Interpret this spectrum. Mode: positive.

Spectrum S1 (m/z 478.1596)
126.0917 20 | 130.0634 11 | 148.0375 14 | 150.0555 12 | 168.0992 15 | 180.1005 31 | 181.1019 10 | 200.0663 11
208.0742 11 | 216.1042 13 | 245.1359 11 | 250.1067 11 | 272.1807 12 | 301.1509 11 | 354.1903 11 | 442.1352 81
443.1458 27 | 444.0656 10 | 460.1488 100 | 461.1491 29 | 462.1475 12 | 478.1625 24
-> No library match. Tentative formulas, best first: C23H23F3N3O5+ (92% of fragment height); C20H29N3NaO7S+ (90% of fragment height). Mass differences fit H2O to 460.1488, 2 H2O to 442.1352. Low-mass fragments fit 126.0917 C7H12NO+. tR 333 s.

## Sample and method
Organism or sample type: Homo sapiens
Acquired on: maXis
Study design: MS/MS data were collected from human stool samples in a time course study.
Material: stool
Method: maXis instrument, MS/MS
Project: Human Stool Study from Human Stool
MassIVE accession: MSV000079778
